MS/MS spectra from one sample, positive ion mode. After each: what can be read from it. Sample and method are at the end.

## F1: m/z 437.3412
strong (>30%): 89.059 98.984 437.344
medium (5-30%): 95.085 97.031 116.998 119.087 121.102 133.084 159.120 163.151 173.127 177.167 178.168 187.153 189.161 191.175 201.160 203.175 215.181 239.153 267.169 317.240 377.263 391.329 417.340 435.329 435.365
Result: Small ions: 89.059 C4H9O2+. Commonly read as 89.059 (polyethylene glycol unit), though other structures fit. RT 444 s.

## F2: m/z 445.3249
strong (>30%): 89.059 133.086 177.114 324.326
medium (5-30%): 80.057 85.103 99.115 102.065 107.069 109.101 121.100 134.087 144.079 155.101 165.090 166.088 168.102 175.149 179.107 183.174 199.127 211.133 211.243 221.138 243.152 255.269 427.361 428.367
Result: Small ions: 133.086 C6H13O3+, 89.059 C4H9O2+. Commonly read as 133.086 (polyethylene glycol unit), 89.059 (polyethylene glycol unit), though other structures fit. RT 445 s.

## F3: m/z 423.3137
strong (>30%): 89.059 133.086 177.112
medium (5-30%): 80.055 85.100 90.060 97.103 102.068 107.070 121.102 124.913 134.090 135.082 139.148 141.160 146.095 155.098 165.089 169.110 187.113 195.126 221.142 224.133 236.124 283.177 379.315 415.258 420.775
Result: Small ions: 139.148 C10H19+, 133.086 C6H13O3+, 107.070 C4H11O3+. Commonly read as 133.086 (polyethylene glycol unit), though other structures fit. RT 445 s.

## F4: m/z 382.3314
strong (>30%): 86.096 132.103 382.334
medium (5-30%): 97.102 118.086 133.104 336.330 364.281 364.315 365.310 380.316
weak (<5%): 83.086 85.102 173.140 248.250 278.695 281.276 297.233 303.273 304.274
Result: Small ions: 118.086 C5H12NO2+, 86.096 C5H12N+. Commonly read as 86.096 (leucine or isoleucine immonium), though other structures fit. RT 446 s.

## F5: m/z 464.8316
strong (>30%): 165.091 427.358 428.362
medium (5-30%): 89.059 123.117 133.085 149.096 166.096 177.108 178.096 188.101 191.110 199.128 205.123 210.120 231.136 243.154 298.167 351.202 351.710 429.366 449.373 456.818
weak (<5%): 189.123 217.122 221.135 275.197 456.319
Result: Small ions: 149.096 C10H13O+, 133.085 C6H13O3+, 123.117 C9H15+, 89.059 C4H9O2+. Commonly read as 89.059 (polyethylene glycol unit), though other structures fit. RT 446 s.

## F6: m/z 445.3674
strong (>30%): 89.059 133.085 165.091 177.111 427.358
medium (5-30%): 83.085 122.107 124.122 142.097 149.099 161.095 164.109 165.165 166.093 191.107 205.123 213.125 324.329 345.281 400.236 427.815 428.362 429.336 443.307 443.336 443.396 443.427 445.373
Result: Composition C29H49O3+; not identified further. RT 447 s.

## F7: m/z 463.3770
strong (>30%): 165.091 [C10H13O2+] 427.357 [C29H47O2+ loss of 2 H2O]
medium (5-30%): 81.070 [C6H9+] 83.085 [C6H11+] 163.111 [C11H15O+] 191.107 [C12H15O2+] 231.134 283.258 428.359 445.372
weak (<5%): 97.101 [C7H13+] 117.089 133.085 149.095 166.093 205.123 [C13H17O2+] 289.219 345.279 371.296 409.346 429.361
Result: Tentatively Cc1c(C)c2c(c(C)c1O)CCC(C)(CCCC(C)CCCC(C)(O)CCCC(C)(C)O)O2 or a related isomer (C29H50O4, [M+H]+). Likely class: Prenol lipids. RT 449 s.
Structure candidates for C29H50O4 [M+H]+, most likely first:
- Cc1c(C)c2c(c(C)c1O)CCC(C)(CCCC(C)CCCC(C)(O)CCCC(C)(C)O)O2: 37%
- CC1=C(C)C(=O)C(CCC(C)(O)CCCC(C)CCCC(C)CCCC(C)(C)O)=C(C)C1=O: 10%
- Cc1c(C)c2c(c(C)c1O)CCC(C)(CCCC(C)CC(O)CC(C)CCCC(C)(C)O)O2: 9%
- Cc1c(C)c2c(c(C)c1O)CC(O)C(C)(CCCC(C)CCCC(C)CCCC(C)CO)O2 (in silico): 4%
- not listed: 40%

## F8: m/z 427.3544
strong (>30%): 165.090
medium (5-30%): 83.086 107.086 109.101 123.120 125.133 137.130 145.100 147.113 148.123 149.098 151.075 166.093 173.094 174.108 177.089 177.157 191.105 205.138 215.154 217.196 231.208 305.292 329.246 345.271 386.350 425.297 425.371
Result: Small ions: 147.113 C6H15N2O2+, 109.101 C8H13+, 107.086 C8H11+. RT 449 s.

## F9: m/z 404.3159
strong (>30%): 120.081 [C8H10N+] 166.087 [C9H12NO2+]
medium (5-30%): 167.092 402.335 404.315 [C25H42NO3+ (precursor)]
weak (<5%): 195.125
Result: [M+H]+ of C25H41NO3; probably Phe-C16:0, CCCCCCCCCCCCCCCC(=O)NC(Cc1ccccc1)C(=O)O or a near isomer. Likely class: Carboxylic acids and derivatives. RT 450 s.
Structure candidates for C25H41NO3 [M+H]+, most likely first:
- Phe-C16:0, CCCCCCCCCCCCCCCC(=O)NC(Cc1ccccc1)C(=O)O: 86%
- not listed: 14%

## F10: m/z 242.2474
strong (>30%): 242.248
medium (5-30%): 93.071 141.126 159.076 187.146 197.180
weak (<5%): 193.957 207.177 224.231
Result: Composition C15H32NO+; not identified further. A better scan would help confirm this. RT 451 s.

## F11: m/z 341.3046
strong (>30%): 81.069 [C6H9+] 83.085 [C6H11+] 95.086 [C7H11+] 97.100 [C7H13+] 109.102 [C8H13+] 123.118 281.284 [C19H37O+ loss of C2H4O2]
medium (5-30%): 85.102 96.082 96.913 101.061 111.116 [C8H15+] 125.133 [C9H17+] 137.132 [C10H17+] 138.137 139.150 151.143 167.147 206.196 208.216 213.187 263.274 [C19H35+ loss of C2H6O3] 264.272 282.285 299.286 322.314 339.273 339.303
Result: Likely formula C21H40O3 ([M+H]+, ion C21H41O3+). A better scan would help confirm this. RT 452 s.

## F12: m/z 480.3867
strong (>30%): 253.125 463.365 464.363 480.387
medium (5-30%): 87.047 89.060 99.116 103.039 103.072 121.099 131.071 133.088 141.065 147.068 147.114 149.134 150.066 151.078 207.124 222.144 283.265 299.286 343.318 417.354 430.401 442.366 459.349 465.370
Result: Small ions: 103.039 C4H7O3+. RT 452 s.

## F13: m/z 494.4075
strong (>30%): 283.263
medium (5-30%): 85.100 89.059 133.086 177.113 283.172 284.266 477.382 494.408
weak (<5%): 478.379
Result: Composition C26H56NO7+; not identified further. Much of the strong signal is not assigned to this ion. RT 455 s.

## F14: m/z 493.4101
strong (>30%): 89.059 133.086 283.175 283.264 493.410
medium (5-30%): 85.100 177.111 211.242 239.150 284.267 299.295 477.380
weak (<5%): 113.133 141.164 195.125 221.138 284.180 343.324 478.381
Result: Composition C27H57O7+; not identified further. A better scan would help confirm this. RT 456 s.

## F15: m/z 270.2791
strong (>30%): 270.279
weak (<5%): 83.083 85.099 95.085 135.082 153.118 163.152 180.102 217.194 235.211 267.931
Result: Composition C17H36NO+; not identified further. A better scan would help confirm this. RT 456 s.

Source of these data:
Sample origin: Homo sapiens
MS platform: maXis
Study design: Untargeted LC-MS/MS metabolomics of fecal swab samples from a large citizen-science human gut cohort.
Material: feces
Extract: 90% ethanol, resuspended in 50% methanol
Data set: AmericanGut3K dataset
Accession: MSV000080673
